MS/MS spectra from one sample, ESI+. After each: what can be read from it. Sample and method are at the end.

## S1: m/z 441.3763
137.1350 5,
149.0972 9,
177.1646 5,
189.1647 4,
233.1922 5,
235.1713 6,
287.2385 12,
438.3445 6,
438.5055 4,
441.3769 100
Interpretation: [M+H]+ of C30H48O2; best candidate, uncertain: 11-oxo-alpha-amyrin, CC1CCC2(C)CCC3(C)C(=CC(=O)C4C5(C)CCC(O)C(C)(C)C5CCC43C)C2C1C. Retention 9.0 min.
Ranked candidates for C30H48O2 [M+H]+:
70% 11-oxo-alpha-amyrin, CC1CCC2(C)CCC3(C)C(=CC(=O)C4C5(C)CCC(O)C(C)(C)C5CCC43C)C2C1C
16% 11-oxo-beta-amyrin, CC1(C)CCC2(C)CCC3(C)C(=CC(=O)C4C5(C)CCC(O)C(C)(C)C5CCC43C)C2C1
14% something else
Annotated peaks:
m/z 149.0972 C10H13O+
m/z 177.1646 C13H21+
m/z 189.1647 C14H21+
m/z 233.1922 C16H25O+
m/z 235.1713 C15H23O2+
m/z 287.2385 C20H31O+
m/z 441.3769 precursor

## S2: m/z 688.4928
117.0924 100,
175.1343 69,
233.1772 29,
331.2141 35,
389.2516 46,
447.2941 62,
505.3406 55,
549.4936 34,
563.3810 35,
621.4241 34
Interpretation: Small ions: 117.0924 C6H13O2+. No confident formula. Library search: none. Retention 9.0 min.

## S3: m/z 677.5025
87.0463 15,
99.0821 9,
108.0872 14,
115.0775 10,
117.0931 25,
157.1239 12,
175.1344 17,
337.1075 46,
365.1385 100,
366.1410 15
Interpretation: Best ion formula, uncertain: C37H70N2NaO7+. This scan alone may not settle the call. Retention 9.0 min.

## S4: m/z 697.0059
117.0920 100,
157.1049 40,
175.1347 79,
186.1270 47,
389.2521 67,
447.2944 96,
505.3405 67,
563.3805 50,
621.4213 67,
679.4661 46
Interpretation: Small ions: 117.0920 C6H13O2+. No confident formula. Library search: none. Retention 9.0 min.

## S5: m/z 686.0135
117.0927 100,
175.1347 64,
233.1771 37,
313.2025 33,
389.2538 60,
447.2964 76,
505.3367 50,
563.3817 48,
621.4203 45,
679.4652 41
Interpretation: No confident formula. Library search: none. Retention 9.1 min.

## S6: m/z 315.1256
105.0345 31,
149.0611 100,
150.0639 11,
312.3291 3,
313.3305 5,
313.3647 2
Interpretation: Likely Diethylene glycol dibenzoate, O=C(OCCOCCOC(=O)c1ccccc1)c1ccccc1 or a close isomer (C18H18O5, [M+H]+). Retention 9.1 min.
Ranked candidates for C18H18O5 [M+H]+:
45% Diethylene glycol dibenzoate, O=C(OCCOCCOC(=O)c1ccccc1)c1ccccc1
55% something else
Annotated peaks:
m/z 105.0345 C7H5O+
m/z 149.0611 C9H9O2+

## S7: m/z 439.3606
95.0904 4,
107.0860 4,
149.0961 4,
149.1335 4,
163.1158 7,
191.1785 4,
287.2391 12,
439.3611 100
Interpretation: Ion C30H47O2+, likely [M+H]+ of C30H46O2; structure open. This scan alone may not settle the call. Retention 9.1 min.
Ranked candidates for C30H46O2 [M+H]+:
6% Olean-12-ene-3,11-dione, CC1(C)CCC2(C)CCC3(C)C(=CC(=O)C4C5(C)CCC(=O)C(C)(C)C5CCC43C)C2C1
5% CC1(CO)CCC2(C)CCC3(C)C(=CC(=O)C4C5(C)CC=CC(C)(C)C5CCC43C)C2C1
4% CC1=CCC2(C)CCC3(C)C(=CC(=O)C4C5(C)CCC(O)C(C)(C)C5CCC43C)C2C1C
85% something else
Annotated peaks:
m/z 107.0860 C8H11+
m/z 149.0961 C10H13O+
m/z 149.1335 C11H17+
m/z 191.1785 C14H23+
m/z 287.2391 C20H31O+
m/z 439.3611 precursor

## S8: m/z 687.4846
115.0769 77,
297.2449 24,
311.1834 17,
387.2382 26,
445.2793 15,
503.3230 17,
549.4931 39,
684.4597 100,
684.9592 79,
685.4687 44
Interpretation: Small ions: 115.0769 C6H11O2+. No confident formula. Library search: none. Retention 9.2 min.

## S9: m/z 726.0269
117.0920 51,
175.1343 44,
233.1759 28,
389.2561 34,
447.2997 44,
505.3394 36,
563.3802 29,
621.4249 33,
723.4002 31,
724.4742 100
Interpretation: Small ions: 117.0920 C6H13O2+. No confident formula. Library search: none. Retention 9.2 min.

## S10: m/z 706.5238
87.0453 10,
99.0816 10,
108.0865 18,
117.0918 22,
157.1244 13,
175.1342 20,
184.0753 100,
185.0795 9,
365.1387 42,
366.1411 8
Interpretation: Small ions: 99.0816 C6H11O+, 87.0453 C4H7O2+. No confident formula. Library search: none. Retention 9.2 min.

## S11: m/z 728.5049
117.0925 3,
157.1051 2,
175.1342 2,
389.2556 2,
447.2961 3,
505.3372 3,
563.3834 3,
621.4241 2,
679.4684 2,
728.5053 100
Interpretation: Small ions: 117.0925 C6H13O2+. No confident formula. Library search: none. Retention 9.3 min.

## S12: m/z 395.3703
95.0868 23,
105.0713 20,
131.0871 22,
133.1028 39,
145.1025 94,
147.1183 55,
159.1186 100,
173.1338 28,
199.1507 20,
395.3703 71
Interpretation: Ion C29H47+, likely [M+H-2H2O]+ of C29H50O2; structure open. Retention 9.3 min.
Annotated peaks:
m/z 95.0868 C7H11+
m/z 105.0713 C8H9+
m/z 131.0871 C10H11+
m/z 133.1028 C10H13+
m/z 145.1025 C11H13+
m/z 147.1183 C11H15+
m/z 173.1338 C13H17+
m/z 395.3703 precursor

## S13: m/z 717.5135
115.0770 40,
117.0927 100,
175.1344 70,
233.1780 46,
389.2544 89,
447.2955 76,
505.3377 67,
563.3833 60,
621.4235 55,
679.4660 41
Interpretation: No confident formula. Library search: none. Retention 9.3 min.

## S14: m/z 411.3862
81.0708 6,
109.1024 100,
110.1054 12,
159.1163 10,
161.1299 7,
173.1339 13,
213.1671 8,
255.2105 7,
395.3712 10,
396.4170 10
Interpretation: Ion C26H51O3+, likely [M+H]+ of C26H50O3; structure open. This scan alone may not settle the call. Retention 9.3 min.
Annotated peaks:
m/z 81.0708 C6H9+
m/z 109.1024 C8H13+
m/z 159.1163 C12H15+
m/z 173.1339 C13H17+

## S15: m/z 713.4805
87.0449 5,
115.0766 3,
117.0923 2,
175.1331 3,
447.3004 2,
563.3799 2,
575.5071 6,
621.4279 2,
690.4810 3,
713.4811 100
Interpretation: Small ions: 117.0923 C6H13O2+, 115.0766 C6H11O2+, 87.0449 C4H7O2+. No confident formula. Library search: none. Retention 9.4 min.

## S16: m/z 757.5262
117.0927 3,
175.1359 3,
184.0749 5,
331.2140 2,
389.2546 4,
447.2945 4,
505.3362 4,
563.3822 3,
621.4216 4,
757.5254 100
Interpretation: Best ion formula, uncertain: C42H75N2NaO6P+. Another ion of the same compound would help confirm this. Retention 9.4 min.
Annotated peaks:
m/z 447.2945 C20H45N2NaO5P+
m/z 505.3362 C23H51N2NaO6P+
m/z 757.5254 precursor

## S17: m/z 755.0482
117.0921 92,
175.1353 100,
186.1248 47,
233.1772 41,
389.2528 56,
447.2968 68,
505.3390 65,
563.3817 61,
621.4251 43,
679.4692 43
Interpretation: Small ions: 117.0921 C6H13O2+. No confident formula. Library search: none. Retention 9.4 min.

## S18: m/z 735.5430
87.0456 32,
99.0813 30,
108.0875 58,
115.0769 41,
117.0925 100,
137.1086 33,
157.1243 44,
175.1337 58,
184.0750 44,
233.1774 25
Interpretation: Best ion formula, uncertain: C42H76N2O6P+. This scan alone may not settle the call. Retention 9.4 min.
Annotated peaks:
m/z 87.0456 C4H7O2+
m/z 99.0813 C6H11O+
m/z 115.0769 C6H11O2+
m/z 117.0925 C6H13O2+
m/z 175.1337 C9H19O3+

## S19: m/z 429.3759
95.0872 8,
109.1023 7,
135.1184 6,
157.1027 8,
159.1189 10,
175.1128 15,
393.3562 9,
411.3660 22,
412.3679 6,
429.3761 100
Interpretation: Tentatively CCC(CCC(C)C1CCC2C3C(=O)C=C4CC(O)CCC4(C)C3CCC12C)C(C)C or a related isomer (C29H48O2, [M+H]+). Retention 9.4 min.
Ranked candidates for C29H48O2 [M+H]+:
24% CCC(CCC(C)C1CCC2C3C(=O)C=C4CC(O)CCC4(C)C3CCC12C)C(C)C
10% 6alpha-hydroxystigmast-4-en-3-one, CCC(CCC(C)C1CCC2C3CC(O)C4=CC(=O)CCC4(C)C3CCC12C)C(C)C
5% CCC(CCC(C)C1CCC2C3C(C=O)=C4CC(O)CCC4(C)C3CCC12C)C(C)C
61% something else
Annotated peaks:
m/z 109.1023 C8H13+
m/z 135.1184 C10H15+
m/z 157.1027 C12H13+
m/z 175.1128 C12H15O+
m/z 411.3660 C29H47O+ (loss of H2O)
m/z 429.3761 precursor

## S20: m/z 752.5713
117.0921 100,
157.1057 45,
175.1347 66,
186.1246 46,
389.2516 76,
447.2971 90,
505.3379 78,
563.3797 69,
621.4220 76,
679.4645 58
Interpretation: Best ion formula, uncertain: C42H79N3O6P+. Another ion of the same compound would help confirm this. Retention 9.5 min.

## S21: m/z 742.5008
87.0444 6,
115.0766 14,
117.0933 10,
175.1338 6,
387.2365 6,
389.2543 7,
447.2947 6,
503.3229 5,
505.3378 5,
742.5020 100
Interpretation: Small ions: 115.0766 C6H11O2+, 87.0444 C4H7O2+. No confident formula. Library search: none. Retention 9.5 min.

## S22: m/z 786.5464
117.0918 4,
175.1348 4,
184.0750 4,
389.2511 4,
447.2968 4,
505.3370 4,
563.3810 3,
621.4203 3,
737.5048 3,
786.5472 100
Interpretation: Best ion formula, uncertain: C44H78NNaO7P+. Another ion of the same compound would help confirm this. Retention 9.6 min.
Annotated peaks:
m/z 117.0918 C6H13O2+
m/z 786.5472 precursor

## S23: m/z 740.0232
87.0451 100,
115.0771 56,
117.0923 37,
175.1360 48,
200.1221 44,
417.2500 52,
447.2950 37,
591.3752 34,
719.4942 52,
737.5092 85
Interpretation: Small ions: 117.0923 C6H13O2+, 87.0451 C4H7O2+. No confident formula. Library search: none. Retention 9.6 min.

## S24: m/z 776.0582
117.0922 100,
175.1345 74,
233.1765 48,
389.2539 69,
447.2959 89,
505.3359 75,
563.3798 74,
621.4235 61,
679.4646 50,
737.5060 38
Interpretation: Small ions: 117.0922 C6H13O2+. No confident formula. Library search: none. Retention 9.6 min.

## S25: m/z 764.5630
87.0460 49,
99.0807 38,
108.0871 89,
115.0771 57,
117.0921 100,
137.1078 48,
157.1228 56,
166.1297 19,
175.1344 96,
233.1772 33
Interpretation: A weak lead: PC O-36:6, C44H78NO7P, [M+H]+. This scan alone may not settle the call. Retention 9.6 min.
Annotated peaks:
m/z 99.0807 C6H11O+
m/z 117.0921 C6H13O2+
m/z 157.1228 C9H17O2+
m/z 175.1344 C9H19O3+
m/z 233.1772 C12H25O4+

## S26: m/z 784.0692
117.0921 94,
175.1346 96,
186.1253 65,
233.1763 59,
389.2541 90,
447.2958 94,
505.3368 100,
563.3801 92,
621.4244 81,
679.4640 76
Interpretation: Small ions: 117.0921 C6H13O2+. No confident formula. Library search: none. Retention 9.6 min.

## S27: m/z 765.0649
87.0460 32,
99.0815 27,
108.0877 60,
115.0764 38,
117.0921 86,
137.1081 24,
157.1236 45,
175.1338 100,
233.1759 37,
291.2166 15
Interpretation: Small ions: 157.1236 C9H17O2+, 137.1081 C8H13N2+, 117.0921 C6H13O2+, 115.0764 C6H11O2+, 99.0815 C6H11O+. No confident formula. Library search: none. Retention 9.6 min.

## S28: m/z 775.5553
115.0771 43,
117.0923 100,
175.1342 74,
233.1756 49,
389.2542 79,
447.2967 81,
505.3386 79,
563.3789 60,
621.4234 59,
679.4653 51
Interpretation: Small ions: 117.0923 C6H13O2+. No confident formula. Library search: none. Retention 9.7 min.

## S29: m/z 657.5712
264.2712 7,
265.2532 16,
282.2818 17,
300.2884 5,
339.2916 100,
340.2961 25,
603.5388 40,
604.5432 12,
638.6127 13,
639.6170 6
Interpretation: Best ion formula, uncertain: C39H77O7+. Retention 9.7 min.
Annotated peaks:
m/z 265.2532 C18H33O+
m/z 339.2916 C21H39O3+
m/z 603.5388 C39H71O4+ (loss of 3 H2O)

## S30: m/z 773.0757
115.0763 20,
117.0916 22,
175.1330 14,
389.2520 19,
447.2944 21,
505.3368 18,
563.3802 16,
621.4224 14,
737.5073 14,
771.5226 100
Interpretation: Small ions: 115.0763 C6H11O2+. No confident formula. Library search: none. Retention 9.7 min.

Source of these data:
Sample origin: Homo sapiens
Acquired on: maXis
Preparation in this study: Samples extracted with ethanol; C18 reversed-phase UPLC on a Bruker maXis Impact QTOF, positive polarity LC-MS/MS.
Clinical group: healthy late preterm infant
Material: feces
Method: C18 RP-UPLC maXis Impact positive mode
Keywords: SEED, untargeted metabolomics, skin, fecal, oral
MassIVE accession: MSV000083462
